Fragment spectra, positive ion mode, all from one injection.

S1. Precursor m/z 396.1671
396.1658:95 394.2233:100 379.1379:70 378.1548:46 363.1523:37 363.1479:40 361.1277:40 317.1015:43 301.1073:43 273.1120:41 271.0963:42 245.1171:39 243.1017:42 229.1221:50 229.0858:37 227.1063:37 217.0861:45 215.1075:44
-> Ion formula probably C19H26NO8+. Estimated probability 0.64. Retention time: 307 s.
Fragment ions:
- 396.1658 C19H26NO8+ precursor
- 379.1379 C19H23O8+
- 378.1548 C19H24NO7+
- 361.1277 C19H21O7+
- 317.1015 C17H17O6+
- 301.1073 C17H17O5+
- 273.1120 C16H17O4+
- 271.0963 C16H15O4+
- 245.1171 C15H17O3+
- 243.1017 C15H15O3+
- 229.1221 C15H17O2+
- 229.0858 C14H13O3+
- 227.1063 C15H15O2+
- 217.0861 C13H13O3+
- 215.1075 C14H15O2+

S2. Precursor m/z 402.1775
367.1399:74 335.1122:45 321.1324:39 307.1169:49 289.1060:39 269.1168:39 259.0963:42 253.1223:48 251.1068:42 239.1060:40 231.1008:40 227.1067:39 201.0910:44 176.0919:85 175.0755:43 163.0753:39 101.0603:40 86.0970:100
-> Ion formula probably C18H28NO9+. Estimated probability 0.57. Retention time: 307 s.
Fragment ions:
- 367.1399 C18H23O8+
- 335.1122 C17H19O7+
- 321.1324 C17H21O6+
- 307.1169 C16H19O6+
- 269.1168 C17H17O3+
- 259.0963 C15H15O4+
- 253.1223 C17H17O2+
- 251.1068 C17H15O2+
- 239.1060 C16H15O2+
- 227.1067 C15H15O2+
- 201.0910 C13H13O2+
- 176.0919 C7H14NO4+
- 175.0755 C11H11O2+
- 163.0753 C10H11O2+
- 101.0603 C5H9O2+

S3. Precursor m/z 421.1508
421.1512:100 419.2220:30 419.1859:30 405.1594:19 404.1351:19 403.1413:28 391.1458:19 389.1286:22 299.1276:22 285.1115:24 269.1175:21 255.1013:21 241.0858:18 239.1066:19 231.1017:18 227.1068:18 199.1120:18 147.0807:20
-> Composition C21H25O9+; not identified further. Estimated probability 0.91. Retention time: 307 s.
Fragment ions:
- 421.1512 C21H25O9+ precursor
- 403.1413 C21H23O8+
- 299.1276 C18H19O4+
- 285.1115 C17H17O4+
- 269.1175 C17H17O3+
- 255.1013 C16H15O3+
- 241.0858 C15H13O3+
- 239.1066 C16H15O2+
- 231.1017 C14H15O3+
- 227.1068 C15H15O2+
- 199.1120 C14H15O+
- 147.0807 C10H11O+

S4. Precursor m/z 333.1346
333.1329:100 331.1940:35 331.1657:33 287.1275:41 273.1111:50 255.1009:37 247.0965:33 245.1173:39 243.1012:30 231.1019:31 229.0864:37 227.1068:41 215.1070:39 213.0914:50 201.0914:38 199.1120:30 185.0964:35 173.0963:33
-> Composition C18H21O6+; not identified further. Estimated probability 0.99. Retention time: 308 s.
Fragment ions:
- 333.1329 C18H21O6+ precursor
- 287.1275 C17H19O4+
- 255.1009 C16H15O3+
- 247.0965 C14H15O4+
- 245.1173 C15H17O3+
- 243.1012 C15H15O3+
- 231.1019 C14H15O3+
- 229.0864 C14H13O3+
- 227.1068 C15H15O2+
- 215.1070 C14H15O2+
- 213.0914 C14H13O2+
- 201.0914 C13H13O2+
- 199.1120 C14H15O+
- 185.0964 C13H13O+
- 173.0963 C12H13O+

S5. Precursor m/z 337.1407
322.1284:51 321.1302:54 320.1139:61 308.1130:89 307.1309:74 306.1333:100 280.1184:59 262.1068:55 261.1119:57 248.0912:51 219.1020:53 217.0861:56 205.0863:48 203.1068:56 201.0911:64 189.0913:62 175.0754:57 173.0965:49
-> Ion formula probably C16H21N2O6+. Estimated probability 0.77. Retention time: 308 s.
Fragment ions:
- 320.1139 C16H18NO6+
- 308.1130 C15H18NO6+
- 307.1309 C15H19N2O5+
- 280.1184 C14H18NO5+
- 262.1068 C14H16NO4+
- 261.1119 C15H17O4+
- 248.0912 C13H14NO4+
- 219.1020 C13H15O3+
- 217.0861 C13H13O3+
- 205.0863 C12H13O3+
- 203.1068 C13H15O2+
- 201.0911 C13H13O2+
- 189.0913 C12H13O2+
- 175.0754 C11H11O2+
- 173.0965 C12H13O+

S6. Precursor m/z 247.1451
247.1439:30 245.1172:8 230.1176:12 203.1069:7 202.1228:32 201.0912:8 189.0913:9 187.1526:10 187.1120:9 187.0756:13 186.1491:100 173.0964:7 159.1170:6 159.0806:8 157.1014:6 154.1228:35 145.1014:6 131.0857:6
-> Composition C14H19N2O2+; not identified further. This scan alone may not settle the call. Retention time: 310 s.

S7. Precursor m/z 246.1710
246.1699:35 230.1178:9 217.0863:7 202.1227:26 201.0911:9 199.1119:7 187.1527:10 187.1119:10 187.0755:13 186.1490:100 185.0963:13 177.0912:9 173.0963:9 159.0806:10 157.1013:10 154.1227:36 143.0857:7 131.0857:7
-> Ion formula probably C12H24NO4+. Estimated probability 0.84. Retention time: 310 s.
Fragment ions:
- 246.1699 C12H24NO4+ precursor
- 186.1490 C10H20NO2+
- 157.1013 C12H13+
- 154.1227 C9H16NO+
- 143.0857 C11H11+
- 131.0857 C10H11+

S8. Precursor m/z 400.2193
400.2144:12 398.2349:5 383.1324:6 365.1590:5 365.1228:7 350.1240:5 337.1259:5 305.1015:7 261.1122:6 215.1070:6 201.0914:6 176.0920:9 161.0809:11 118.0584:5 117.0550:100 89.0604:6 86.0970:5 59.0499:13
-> Small ions: 117.0550 C5H9O3+, 89.0604 C4H9O2+, 86.0970 C5H12N+, 59.0499 C3H7O+. Ranked ion formulas (unconfirmed): C16H34NO10+ (52% of fragment height). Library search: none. Retention time: 311 s.

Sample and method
Listed for the study as a whole: Synechococcus, environmental samples
Instrument: Q Exactive HF-X
Study design: Interlaboratory comparison of LC-MS analysis of marine dissolved organic matter and algal extracts. Runs are replicate injections of DOM samples and blanks from one lab in positive mode.
Preparation in this study: Solid-phase extracted (PPL) marine DOM samples; LC-MS/MS on Q Exactive HF-X, positive ionisation, MS2 acquisition.
This injection: method: positive mode, MS2, Q Exactive HF-X
Data set: DOM Interlab-LCMS 2021 - lab 18
Keywords: DOM, Interlab LCMS
MassIVE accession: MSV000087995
